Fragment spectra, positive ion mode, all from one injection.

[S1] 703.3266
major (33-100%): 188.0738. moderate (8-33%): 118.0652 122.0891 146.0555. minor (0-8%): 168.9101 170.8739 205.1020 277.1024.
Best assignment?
Tentative composition C40H43N6O6+. This ion alone may not settle the call. Retention 21.0 min.

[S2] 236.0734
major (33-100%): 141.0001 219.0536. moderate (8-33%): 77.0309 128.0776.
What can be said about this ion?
Composition C12H14NO2S+; not identified further. This scan alone may not settle the call. Some main peaks are unassigned, so the spectrum may be mixed. Retention 20.9 min.

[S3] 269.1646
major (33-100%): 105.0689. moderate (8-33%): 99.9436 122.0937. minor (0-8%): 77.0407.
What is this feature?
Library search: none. Candidate ion formulas, none certain: C15H26O2P+ (48% of fragment height). Retention 24.1 min.

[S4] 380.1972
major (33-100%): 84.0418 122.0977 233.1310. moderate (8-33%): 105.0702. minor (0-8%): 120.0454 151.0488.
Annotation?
Likely formula C22H25N3O3 ([M+H]+, ion C22H26N3O3+). (p = 0.75). Retention 24.1 min.
Annotated peaks: m/z 105.0702 C8H9+; m/z 120.0454 C7H6NO+; m/z 122.0977 C8H12N+; m/z 151.0488 C7H7N2O2+; m/z 233.1310 C18H17+
Ranked candidates for C22H25N3O3 [M+H]+: O=C(CCC1NC(=O)N(CCc2ccccc2)C1=O)NCCc1ccccc1 (in silico) 0.10; O=C(CCC1NC(=O)C(Cc2ccccc2)NC1=O)NCCc1ccccc1 0.03; something else 0.87

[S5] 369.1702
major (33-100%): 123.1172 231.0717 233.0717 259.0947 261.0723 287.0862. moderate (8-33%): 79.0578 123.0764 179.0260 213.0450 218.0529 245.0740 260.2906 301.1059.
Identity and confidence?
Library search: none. Formula: undetermined. Neutral losses: C5H8 to 301.1059. Low-mass fragments fit 123.1172 C9H15+. Retention 22.2 min.

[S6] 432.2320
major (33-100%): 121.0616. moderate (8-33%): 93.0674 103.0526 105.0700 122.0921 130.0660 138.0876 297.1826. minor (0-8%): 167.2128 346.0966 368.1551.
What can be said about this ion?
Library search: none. Candidate ion formulas, none certain: C23H34N3O3S+ (91% of fragment height). Retention 22.7 min.

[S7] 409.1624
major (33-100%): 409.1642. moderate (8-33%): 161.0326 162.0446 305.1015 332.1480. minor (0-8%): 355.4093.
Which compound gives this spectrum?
Composition C22H26NaO6+; not identified further. This ion alone may not settle the call. Retention 24.0 min.

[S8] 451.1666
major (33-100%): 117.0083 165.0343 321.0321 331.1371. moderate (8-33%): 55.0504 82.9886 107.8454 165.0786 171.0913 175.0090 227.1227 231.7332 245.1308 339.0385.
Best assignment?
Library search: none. Candidate ion formulas, none certain: C16H27N4O11+ (78% of fragment height). Retention 21.7 min.

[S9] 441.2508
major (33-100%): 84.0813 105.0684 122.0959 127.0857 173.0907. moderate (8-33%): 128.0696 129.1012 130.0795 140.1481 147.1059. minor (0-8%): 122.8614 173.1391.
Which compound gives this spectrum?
Likely formula C24H32N4O4 ([M+H]+, ion C24H33N4O4+). Class: Carboxylic acids and derivatives. (p = 0.75). Retention 21.4 min.
Annotated peaks: m/z 84.0813 C5H10N+; m/z 105.0684 C8H9+; m/z 122.0959 C8H12N+; m/z 127.0857 C6H11N2O+; m/z 128.0696 C6H10NO2+; m/z 129.1012 C6H13N2O+; m/z 173.0907 C7H13N2O3+; m/z 173.1391 C7H17N4O+
Ranked candidates for C24H32N4O4 [M+H]+: O=C(NCCCCC(NC(=O)NCCc1ccccc1)C(=O)O)NCCc1ccccc1 (in silico) 0.10; something else 0.90

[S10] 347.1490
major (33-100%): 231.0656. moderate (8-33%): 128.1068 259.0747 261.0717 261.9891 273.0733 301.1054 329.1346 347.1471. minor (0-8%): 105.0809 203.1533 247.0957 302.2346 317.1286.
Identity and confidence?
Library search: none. Formula: undetermined. Neutral losses: H2O to 329.1346, C2H6O to 301.1054. Retention 21.5 min.

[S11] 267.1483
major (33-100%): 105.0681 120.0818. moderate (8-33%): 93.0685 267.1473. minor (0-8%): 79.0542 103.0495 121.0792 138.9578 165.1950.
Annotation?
Tentative composition C17H19N2O+. This scan alone may not settle the call. (p = 0.81). Retention 23.1 min.
Annotated peaks: m/z 93.0685 C7H9+; m/z 105.0681 C8H9+; m/z 120.0818 C8H10N+; m/z 267.1473 C17H19N2O+ precursor

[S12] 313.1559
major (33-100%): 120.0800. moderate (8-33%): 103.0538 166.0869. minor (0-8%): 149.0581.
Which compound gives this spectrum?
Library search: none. Candidate ion formulas, none certain: C18H21N2O3+ (83% of fragment height). If right, neutral C18H20N2O3, [M+H]+. If C18H21N2O3+: fragment formulas: 166.0869 C9H12NO2+, 120.0800 C8H10N+, 103.0538 C8H7+. Retention 21.0 min.

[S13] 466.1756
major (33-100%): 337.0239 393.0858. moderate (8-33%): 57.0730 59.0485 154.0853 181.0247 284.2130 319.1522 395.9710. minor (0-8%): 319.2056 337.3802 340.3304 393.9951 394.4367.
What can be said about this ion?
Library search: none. Formula: undetermined. Low-mass fragments fit 59.0485 C3H7O+. Retention 22.4 min.

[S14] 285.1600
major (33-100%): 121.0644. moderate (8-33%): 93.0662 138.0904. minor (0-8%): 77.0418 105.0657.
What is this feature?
Likely formula C17H20N2O2 ([M+H]+, ion C17H21N2O2+). (p = 0.86). Retention 20.6 min.
Annotated peaks: m/z 93.0662 C2H9N2O2+; m/z 121.0644 C8H9O+; m/z 138.0904 C8H12NO+

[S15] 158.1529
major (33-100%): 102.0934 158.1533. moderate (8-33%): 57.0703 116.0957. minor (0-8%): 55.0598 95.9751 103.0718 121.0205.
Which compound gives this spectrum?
Composition C9H20NO+; not identified further. This scan alone may not settle the call. Retention 20.7 min.

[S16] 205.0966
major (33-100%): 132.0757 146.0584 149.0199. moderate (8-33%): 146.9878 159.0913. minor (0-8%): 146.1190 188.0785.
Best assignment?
Tentatively Tryptophan, NC(Cc1c[nH]c2ccccc12)C(=O)O (C11H12N2O2, [M+H]+). Some main peaks are unassigned, so the spectrum may be mixed. Retention 21.0 min.

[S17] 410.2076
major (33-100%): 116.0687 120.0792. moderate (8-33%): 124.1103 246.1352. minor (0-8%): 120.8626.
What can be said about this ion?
Tentatively Phe-Phe-Pro, NC(Cc1ccccc1)C(=O)NC(Cc1ccccc1)C(=O)N1CCCC1C(=O)O or a related isomer (C23H27N3O4, [M+H]+). (p = 0.56). Retention 20.9 min.
Annotated peaks: m/z 116.0687 C5H10NO2+; m/z 120.0792 C8H10N+; m/z 124.1103 C8H14N+
Ranked candidates for C23H27N3O4 [M+H]+: Phe-Phe-Pro, NC(Cc1ccccc1)C(=O)NC(Cc1ccccc1)C(=O)N1CCCC1C(=O)O 0.56; something else 0.44

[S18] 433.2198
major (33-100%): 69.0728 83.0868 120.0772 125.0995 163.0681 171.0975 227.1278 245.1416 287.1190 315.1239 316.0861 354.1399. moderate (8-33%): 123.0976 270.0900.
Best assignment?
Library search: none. Formula: undetermined. Low-mass fragments fit 83.0868 C6H11+. Retention 22.0 min.

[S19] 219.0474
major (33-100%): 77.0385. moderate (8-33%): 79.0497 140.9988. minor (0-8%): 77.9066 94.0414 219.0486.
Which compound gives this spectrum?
Tentatively Diphenylsulfone, O=S(=O)(c1ccccc1)c1ccccc1 (C12H10O2S, [M+H]+). Class: Benzene and substituted derivatives. (p = 0.69). Retention 20.7 min.
Annotated peaks: m/z 77.0385 C6H5+; m/z 140.9988 C6H5O2S+; m/z 219.0486 C12H11O2S+ precursor
Ranked candidates for C12H10O2S [M+H]+: Diphenylsulfone, O=S(=O)(c1ccccc1)c1ccccc1 0.69; something else 0.31

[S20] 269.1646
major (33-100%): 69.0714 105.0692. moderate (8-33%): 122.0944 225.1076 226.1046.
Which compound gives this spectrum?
Likely 1,3-Diphenethylurea, O=C(NCCc1ccccc1)NCCc1ccccc1 (C17H20N2O, [M+H]+). Class: Benzene and substituted derivatives. (p = 0.83). Retention 21.5 min.
Annotated peaks: m/z 69.0714 C5H9+; m/z 105.0692 C8H9+ (piece *CCc1ccccc1); m/z 122.0944 C8H12N+ (piece *NCCc1ccccc1)
Ranked candidates for C17H20N2O [M+H]+: 1,3-Diphenethylurea, O=C(NCCc1ccccc1)NCCc1ccccc1 0.83; something else 0.17

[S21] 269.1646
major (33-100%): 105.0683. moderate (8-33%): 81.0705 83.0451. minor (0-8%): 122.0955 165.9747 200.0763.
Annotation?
Tentatively 1,3-Diphenethylurea, O=C(NCCc1ccccc1)NCCc1ccccc1 or a related isomer (C17H20N2O, [M+H]+). Class: Benzene and substituted derivatives. (p = 0.55). Retention 21.9 min.
Annotated peaks: m/z 81.0705 C6H9+; m/z 105.0683 C8H9+
Ranked candidates for C17H20N2O [M+H]+: 1,3-Diphenethylurea, O=C(NCCc1ccccc1)NCCc1ccccc1 0.26; something else 0.74

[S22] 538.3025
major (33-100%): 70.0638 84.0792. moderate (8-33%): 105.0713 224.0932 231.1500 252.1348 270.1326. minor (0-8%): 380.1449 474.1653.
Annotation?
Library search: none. Formula: undetermined. Low-mass fragments fit 84.0792 C5H10N+, 70.0638 C4H8N+. Often a marker: 84.0792 (lysine or pipecolate immonium), 70.0638 (proline immonium); isomers are possible. Retention 21.6 min.

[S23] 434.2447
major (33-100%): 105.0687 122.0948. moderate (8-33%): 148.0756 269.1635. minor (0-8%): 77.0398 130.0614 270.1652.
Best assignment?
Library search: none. Candidate ion formulas, none certain: C26H32N3O3+ (94% of fragment height). Retention 21.1 min.

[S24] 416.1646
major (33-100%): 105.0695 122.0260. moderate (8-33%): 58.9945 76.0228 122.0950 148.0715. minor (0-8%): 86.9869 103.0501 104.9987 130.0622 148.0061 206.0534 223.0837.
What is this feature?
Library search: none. Candidate ion formulas, none certain: C21H26N3O4S+ (93% of fragment height). If right, neutral C21H25N3O4S, [M+H]+. If C21H26N3O4S+: fragment formulas: 148.0715 C4H10N3O3+, 122.0950 C8H12N+, 122.0260 C3H8NO2S+, 105.0695 C8H9+, 103.0501 C3H7N2O2+, 76.0228 C2H6NS+, 58.9945 C2H3S+. Retention 23.4 min.

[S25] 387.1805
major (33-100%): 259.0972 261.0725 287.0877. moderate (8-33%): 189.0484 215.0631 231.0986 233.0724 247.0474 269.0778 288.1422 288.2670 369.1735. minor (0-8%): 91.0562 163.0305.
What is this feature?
Tentative composition C22H27O6+. (p = 0.73). Retention 22.3 min.
Annotated peaks: m/z 231.0986 C14H15O3+; m/z 259.0972 C15H15O4+; m/z 261.0725 C14H13O5+; m/z 269.0778 C16H13O4+; m/z 287.0877 C16H15O5+
Ranked candidates for C22H26O6 [M+H]+: Schisanhenol B, COc1cc2c(c(O)c1OC)-c1c(cc3c(c1OC)OCO3)CC(C)C(C)C2 0.35; (+)Gomisin-M2, COc1cc2c(c(OC)c1OC)-c1c(cc3c(c1O)OCO3)CC(C)C(C)C2 0.20; Gomisin L2, COc1c(O)cc2c(c1OC)-c1c(cc3c(c1OC)OCO3)CC(C)C(C)C2 0.03; something else 0.42

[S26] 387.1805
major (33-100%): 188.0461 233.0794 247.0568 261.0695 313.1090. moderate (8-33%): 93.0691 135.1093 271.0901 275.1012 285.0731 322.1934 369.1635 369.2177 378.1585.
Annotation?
Tentative composition C22H27O6+. This scan alone may not settle the call. (p = 0.77). Retention 21.7 min.
Annotated peaks: m/z 93.0691 C7H9+; m/z 233.0794 C13H13O4+; m/z 247.0568 C13H11O5+; m/z 285.0731 C16H13O5+; m/z 313.1090 C18H17O5+

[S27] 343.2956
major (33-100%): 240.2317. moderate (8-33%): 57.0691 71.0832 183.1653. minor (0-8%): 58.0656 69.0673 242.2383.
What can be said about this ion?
Composition C19H39N2O3+; not identified further. Class: Carboxylic acids and derivatives. This scan alone may not settle the call. (p = 0.97). Retention 24.0 min.
Annotated peaks: m/z 57.0691 C4H9+; m/z 58.0656 C3H8N+; m/z 240.2317 C15H30NO+

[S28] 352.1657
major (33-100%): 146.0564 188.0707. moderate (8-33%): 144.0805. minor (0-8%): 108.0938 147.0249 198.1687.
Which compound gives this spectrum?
Tentatively H-phe-trp-oh, NC(Cc1ccccc1)C(=O)NC(Cc1c[nH]c2ccccc12)C(=O)O or a related isomer (C20H21N3O3, [M+H]+). (p = 0.60). Retention 20.7 min.
Annotated peaks: m/z 144.0805 C10H10N+; m/z 146.0564 C4H8N3O3+; m/z 188.0707 C11H10NO2+
Ranked candidates for C20H21N3O3 [M+H]+: H-phe-trp-oh, NC(Cc1ccccc1)C(=O)NC(Cc1c[nH]c2ccccc12)C(=O)O 0.13; something else 0.87

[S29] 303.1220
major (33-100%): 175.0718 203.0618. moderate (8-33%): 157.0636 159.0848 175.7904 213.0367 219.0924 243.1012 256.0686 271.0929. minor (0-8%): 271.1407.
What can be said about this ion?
Composition C15H20NaO5+; not identified further. This ion alone may not settle the call. Some main peaks are unassigned, so the spectrum may be mixed. Retention 23.7 min.

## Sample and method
Sample origin: Streptomyces sp.
MS platform: 6530A Q-TOF LC/MS
Latitude and longitude as deposited: 18.06 N, 89.48 W
Strain: KL118A
Dataset: Mexican Actinobacterial Isolates
MassIVE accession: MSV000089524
